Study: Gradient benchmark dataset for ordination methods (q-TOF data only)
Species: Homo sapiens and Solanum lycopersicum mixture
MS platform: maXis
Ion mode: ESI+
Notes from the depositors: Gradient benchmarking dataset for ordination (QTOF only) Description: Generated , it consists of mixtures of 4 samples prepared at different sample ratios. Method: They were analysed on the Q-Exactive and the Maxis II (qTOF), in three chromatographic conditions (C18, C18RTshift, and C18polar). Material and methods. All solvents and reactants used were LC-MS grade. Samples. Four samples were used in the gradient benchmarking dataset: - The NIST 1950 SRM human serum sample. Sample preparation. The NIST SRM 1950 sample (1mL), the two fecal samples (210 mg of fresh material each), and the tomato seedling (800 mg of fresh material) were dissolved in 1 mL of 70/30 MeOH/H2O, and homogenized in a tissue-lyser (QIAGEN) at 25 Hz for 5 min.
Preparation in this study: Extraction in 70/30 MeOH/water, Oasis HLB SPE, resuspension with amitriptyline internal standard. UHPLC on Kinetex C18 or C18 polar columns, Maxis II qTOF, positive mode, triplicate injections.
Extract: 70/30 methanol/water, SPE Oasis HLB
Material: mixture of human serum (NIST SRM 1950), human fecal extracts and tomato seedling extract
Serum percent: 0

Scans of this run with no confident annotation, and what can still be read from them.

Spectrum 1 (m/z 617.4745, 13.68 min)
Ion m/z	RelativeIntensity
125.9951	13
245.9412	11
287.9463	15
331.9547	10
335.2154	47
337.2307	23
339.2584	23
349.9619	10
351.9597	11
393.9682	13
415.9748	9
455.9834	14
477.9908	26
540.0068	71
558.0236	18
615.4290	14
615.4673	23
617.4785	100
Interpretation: Best ion formula, uncertain: C36H66NaO6+. A better scan would help confirm this. Much of the strong signal is not assigned to this ion.

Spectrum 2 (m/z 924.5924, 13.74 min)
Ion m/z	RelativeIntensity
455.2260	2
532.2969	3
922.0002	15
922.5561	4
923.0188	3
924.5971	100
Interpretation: Best ion formula, uncertain: C50H87NO12P+. A better scan would help confirm this.

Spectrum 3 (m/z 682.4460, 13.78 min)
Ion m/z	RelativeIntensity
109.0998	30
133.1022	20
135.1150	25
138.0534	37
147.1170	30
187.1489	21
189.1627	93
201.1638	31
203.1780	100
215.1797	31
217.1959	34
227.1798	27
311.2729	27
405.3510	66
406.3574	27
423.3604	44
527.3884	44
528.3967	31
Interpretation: [M+H]+ of C44H59NO5; a weak lead is 7-Epizucchini factor A, CC1(COC(=O)c2ccccc2)CCC2(C)CCC3(C)C4=C(CCC3(C)C2C1)C1(C)CCC(OC(=O)c2ccc(N)cc2)C(C)(C)C1CC4O or something close to it. (p = 0.51).
Fragment ions: 147.1170 C11H15+; 187.1489 C14H19+; 189.1627 C14H21+; 201.1638 C15H21+; 203.1780 C15H23+; 215.1797 C16H23+; 217.1959 C16H25+; 227.1798 C17H23+; 311.2729 C23H35+; 405.3510 C30H45+; 406.3574 C30H46+•; 423.3604 C30H47O+; 527.3884 C37H51O2+ (C7H9NO3 lost); 528.3967 C37H52O2+•
Chance of each structure for C44H59NO5 [M+H]+: 7-Epizucchini factor A, CC1(COC(=O)c2ccccc2)CCC2(C)CCC3(C)C4=C(CCC3(C)C2C1)C1(C)CCC(OC(=O)c2ccc(N)cc2)C(C)(C)C1CC4O (0.24); none of these (0.76)

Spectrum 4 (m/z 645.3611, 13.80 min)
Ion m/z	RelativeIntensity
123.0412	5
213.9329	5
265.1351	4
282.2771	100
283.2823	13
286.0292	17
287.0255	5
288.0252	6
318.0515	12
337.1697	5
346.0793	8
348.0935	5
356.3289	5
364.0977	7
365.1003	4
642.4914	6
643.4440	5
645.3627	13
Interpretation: Likely formula C36H53ClN2O6 ([M+H]+, ion C36H54ClN2O6+).

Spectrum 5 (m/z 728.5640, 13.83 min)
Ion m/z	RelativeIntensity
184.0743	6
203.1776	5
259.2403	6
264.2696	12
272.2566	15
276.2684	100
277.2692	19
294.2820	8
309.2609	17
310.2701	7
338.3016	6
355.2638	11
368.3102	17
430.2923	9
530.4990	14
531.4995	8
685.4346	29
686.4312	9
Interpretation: Likely the lipid HexCer 35:2;O3 (C41H77NO9, [M+H]+). (p = 0.76).
Fragment ions: 259.2403 C19H31+; 264.2696 C18H34N+; 272.2566 C16H34NO2+; 276.2684 C19H34N+; 355.2638 C24H35O2+; 531.4995 C32H67O5+ (C9H11NO4 lost)

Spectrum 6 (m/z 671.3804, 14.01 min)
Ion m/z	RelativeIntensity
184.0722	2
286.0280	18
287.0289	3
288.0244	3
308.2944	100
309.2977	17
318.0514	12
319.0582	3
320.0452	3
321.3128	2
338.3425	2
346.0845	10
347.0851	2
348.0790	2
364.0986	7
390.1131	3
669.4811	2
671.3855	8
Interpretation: Best ion formula, uncertain: C38H56ClN2O6+. (p = 0.57).
Fragment ions: 308.2944 C20H38NO+; 318.0514 C16H13ClNO4+; 671.3855 precursor
Chance of each structure for C38H55ClN2O6 [M+H]+: CCCCCCCCC=CCCCCCCCC(=O)NCCOCc1nc(C)c(C(=O)OC)c(-c2ccccc2Cl)c1C(=O)OCC (in silico) (0.21); none of these (0.79)

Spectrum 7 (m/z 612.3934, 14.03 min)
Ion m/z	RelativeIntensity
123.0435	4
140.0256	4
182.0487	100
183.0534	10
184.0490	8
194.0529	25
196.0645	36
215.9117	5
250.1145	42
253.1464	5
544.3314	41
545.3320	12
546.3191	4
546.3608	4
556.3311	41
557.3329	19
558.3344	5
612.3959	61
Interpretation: Losses from the precursor: C4H8 to 556.3311, C5H8 to 544.3314.

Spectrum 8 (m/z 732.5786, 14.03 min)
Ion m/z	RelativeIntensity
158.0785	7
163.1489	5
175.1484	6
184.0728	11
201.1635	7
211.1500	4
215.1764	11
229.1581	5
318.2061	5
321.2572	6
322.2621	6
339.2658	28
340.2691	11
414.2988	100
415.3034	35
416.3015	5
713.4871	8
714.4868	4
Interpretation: Likely formula C44H77NO7 ([M+H]+, ion C44H78NO7+). (p = 0.84).
Fragment ions: 163.1489 C12H19+; 175.1484 C13H19+; 184.0728 C9H12O4+•; 201.1635 C15H21+; 229.1581 C16H21O+; 318.2061 C19H28NO3+; 321.2572 C24H33+; 414.2988 C26H40NO3+
Chance of each structure for C44H77NO7 [M+H]+: CCCCCCC(O)CCCCCCCCCCC(=O)OC1CCC2(C)C(CCC3C2CC(O)C2(C)C(C(C)CCC(=O)NCC(=O)O)CCC32)C1 (in silico) (0.16); none of these (0.84)

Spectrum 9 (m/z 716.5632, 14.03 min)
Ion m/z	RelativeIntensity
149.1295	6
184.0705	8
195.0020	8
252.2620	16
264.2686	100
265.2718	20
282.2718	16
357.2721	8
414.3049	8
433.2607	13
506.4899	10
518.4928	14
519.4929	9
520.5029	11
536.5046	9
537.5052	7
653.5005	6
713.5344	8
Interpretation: Tentatively the lipid HexCer 34:1;O3 (C40H77NO9, [M+H]+). A better scan would help confirm this. (p = 0.68).
Fragment ions: 264.2686 C18H34N+; 506.4899 C33H64NO2+; 518.4928 C34H64NO2+ (C6H14O7 lost); 519.4929 C38H63+ (C2H15NO9 lost); 536.5046 C34H66NO3+ (C6H12O6 lost); 537.5052 C38H65O+ (C2H13NO8 lost); 653.5005 C38H69O8+ (C2H9NO lost)

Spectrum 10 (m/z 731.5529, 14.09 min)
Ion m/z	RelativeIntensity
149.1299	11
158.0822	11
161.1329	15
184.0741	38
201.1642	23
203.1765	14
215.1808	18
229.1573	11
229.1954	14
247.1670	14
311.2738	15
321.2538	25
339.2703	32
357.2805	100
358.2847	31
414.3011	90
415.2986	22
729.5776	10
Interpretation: By mass alone: 161.1329 C12H17+.

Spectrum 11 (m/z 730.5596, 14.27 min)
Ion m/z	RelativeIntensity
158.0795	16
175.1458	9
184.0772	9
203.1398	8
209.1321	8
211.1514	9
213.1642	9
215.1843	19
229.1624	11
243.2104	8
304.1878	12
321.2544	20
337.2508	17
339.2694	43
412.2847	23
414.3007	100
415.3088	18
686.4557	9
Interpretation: Likely formula C44H75NO7 ([M+H]+, ion C44H76NO7+). (p = 0.80).
Fragment ions: 209.1321 C16H17+; 213.1642 C16H21+; 243.2104 C18H27+; 337.2508 C24H33O+; 339.2694 C24H35O+; 412.2847 C26H38NO3+; 414.3007 C26H40NO3+; 415.3088 C26H41NO3+•
Chance of each structure for C44H75NO7 [M+H]+: CCCCCCC(O)CC=CCCCCCCCC(=O)OC1CCC2(C)C(CCC3C2CC(O)C2(C)C(C(C)CCC(=O)NCC(=O)O)CCC32)C1 (in silico) (0.20); none of these (0.80)

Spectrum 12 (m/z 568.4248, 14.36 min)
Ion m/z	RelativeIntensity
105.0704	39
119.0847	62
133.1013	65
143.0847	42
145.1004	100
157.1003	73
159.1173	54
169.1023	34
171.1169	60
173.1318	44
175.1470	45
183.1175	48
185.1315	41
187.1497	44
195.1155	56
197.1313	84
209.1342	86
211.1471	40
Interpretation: By mass alone: 173.1318 C13H17+, 171.1169 C13H15+, 159.1173 C12H15+, 157.1003 C12H13+, 145.1004 C11H13+, 143.0847 C11H11+, 133.1013 C10H13+, 119.0847 C9H11+, 105.0704 C8H9+.

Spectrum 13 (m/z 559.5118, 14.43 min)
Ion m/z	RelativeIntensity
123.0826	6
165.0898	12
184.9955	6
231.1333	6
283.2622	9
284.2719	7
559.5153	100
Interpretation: Best ion formula, uncertain: C34H68N2NaO2+. Another ion of the same compound would help confirm this.

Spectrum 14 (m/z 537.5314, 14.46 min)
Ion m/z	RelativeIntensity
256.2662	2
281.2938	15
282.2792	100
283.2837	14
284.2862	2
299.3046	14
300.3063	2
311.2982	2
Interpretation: [M+H]+ of C34H68N2O2; a weak lead is N-[2-(hexadecanoylamino)ethyl]hexadecanamide, CCCCCCCCCCCCCCCC(=O)NCCNC(=O)CCCCCCCCCCCCCCC or something close to it. (p = 0.51).
Fragment ions: 281.2938 C18H37N2+; 282.2792 C18H36NO+; 299.3046 C18H39N2O+
Chance of each structure for C34H68N2O2 [M+H]+: N-[2-(hexadecanoylamino)ethyl]hexadecanamide, CCCCCCCCCCCCCCCC(=O)NCCNC(=O)CCCCCCCCCCCCCCC (0.40); none of these (0.60)

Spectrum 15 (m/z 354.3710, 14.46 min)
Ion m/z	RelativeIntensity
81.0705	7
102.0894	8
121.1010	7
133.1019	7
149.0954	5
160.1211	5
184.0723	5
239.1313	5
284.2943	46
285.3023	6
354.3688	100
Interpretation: Formula candidates: C23H48NO+ (score 0.81, explains 67%). The first would be C23H47NO as [M+H]+. Assuming C23H48NO+: peaks explained: 284.2943 C18H38NO+, 121.1010 C9H13+, 81.0705 C6H9+.

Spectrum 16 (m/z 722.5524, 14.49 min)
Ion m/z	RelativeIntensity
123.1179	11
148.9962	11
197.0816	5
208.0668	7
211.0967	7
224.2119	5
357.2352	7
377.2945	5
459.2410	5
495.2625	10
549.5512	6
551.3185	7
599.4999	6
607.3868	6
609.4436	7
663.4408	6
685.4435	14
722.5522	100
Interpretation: Ion formula C40H77NNaO8+; adduct and structure open. Another ion of the same compound would help confirm this.

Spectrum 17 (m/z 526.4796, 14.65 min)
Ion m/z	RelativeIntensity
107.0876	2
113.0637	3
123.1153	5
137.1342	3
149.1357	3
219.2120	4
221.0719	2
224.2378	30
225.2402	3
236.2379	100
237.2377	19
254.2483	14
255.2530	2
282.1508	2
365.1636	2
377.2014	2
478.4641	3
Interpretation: Best ion formula, uncertain: C32H64NO4+. (p = 0.82).
Fragment ions: 224.2378 C15H30N+; 236.2379 C16H30N+; 254.2483 C16H32NO+

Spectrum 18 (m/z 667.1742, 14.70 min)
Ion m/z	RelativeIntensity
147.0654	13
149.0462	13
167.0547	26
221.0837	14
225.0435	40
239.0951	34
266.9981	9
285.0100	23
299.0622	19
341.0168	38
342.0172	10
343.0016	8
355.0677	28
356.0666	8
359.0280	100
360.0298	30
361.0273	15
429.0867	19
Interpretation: Likely siloxane background ion. (p = 0.95)

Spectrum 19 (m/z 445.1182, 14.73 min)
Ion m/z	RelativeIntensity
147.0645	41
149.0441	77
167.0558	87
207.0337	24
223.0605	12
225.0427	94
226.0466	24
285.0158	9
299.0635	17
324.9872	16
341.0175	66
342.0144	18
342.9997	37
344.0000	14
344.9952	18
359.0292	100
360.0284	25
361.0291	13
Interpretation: Likely siloxane background ion. (p = 0.95)

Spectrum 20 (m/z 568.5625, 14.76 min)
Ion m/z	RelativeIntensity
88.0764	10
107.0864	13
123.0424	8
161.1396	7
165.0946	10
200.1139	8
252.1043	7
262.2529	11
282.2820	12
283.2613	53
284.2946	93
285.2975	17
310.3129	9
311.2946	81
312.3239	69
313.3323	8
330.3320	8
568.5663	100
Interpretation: By mass alone: 161.1396 C6H17N4O+, 88.0764 C4H10NO+.

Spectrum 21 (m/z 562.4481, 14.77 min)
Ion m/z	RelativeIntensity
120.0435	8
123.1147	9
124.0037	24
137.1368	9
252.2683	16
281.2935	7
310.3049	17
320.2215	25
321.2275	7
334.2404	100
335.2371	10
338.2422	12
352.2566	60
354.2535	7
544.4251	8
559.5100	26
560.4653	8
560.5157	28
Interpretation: Likely formula C31H63NO5S ([M+H]+, ion C31H64NO5S+). Much of the strong signal is not assigned to this ion.

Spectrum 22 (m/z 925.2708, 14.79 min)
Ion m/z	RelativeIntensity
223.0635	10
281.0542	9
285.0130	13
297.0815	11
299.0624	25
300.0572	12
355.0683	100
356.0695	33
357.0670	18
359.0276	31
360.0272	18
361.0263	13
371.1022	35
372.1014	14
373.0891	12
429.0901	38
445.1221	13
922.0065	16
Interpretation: Likely siloxane background ion. (p = 0.95)

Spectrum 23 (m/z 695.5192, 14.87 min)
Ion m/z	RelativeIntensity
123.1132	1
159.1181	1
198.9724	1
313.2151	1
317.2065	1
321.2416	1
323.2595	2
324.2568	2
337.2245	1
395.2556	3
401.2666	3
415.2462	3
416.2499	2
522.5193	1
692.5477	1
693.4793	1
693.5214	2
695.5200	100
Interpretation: Ion formula C42H72NaO6+; adduct and structure open. Another ion of the same compound would help confirm this.

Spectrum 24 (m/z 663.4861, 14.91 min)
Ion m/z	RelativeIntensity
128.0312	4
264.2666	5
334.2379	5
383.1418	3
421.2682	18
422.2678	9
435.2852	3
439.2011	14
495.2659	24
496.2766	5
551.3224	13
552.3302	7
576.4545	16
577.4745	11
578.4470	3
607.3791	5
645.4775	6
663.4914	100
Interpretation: Best ion formula, uncertain: C36H68N2NaO7+.

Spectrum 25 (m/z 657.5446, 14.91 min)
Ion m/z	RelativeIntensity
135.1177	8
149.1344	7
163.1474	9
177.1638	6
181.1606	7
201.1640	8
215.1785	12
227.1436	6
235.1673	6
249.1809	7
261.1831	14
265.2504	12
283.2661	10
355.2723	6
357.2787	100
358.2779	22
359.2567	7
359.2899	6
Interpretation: Likely formula C42H72O5 ([M+H]+, ion C42H73O5+). Class: Steroids and steroid derivatives. (p = 0.79).
Fragment ions: 163.1474 C12H19+; 177.1638 C13H21+; 201.1640 C15H21+; 215.1785 C16H23+; 227.1436 C16H19O+; 261.1831 C17H25O2+; 357.2787 C24H37O2+; 359.2567 C23H35O3+
Chance of each structure for C42H72O5 [M+H]+: CCCCCCCCC=CCCCCCCCC(=O)OC1CCC2(C)C(CCC3C2CC(O)C2(C)C(C(C)CCC(=O)O)CCC32)C1 (0.30); CCCCCCCCC=CCCCCCCCC(=O)OC1CCC2(C)C(C1)CC(O)C1C2CCC2(C)C(C(C)CCC(=O)O)CCC12 (in silico) (0.07); none of these (0.63)
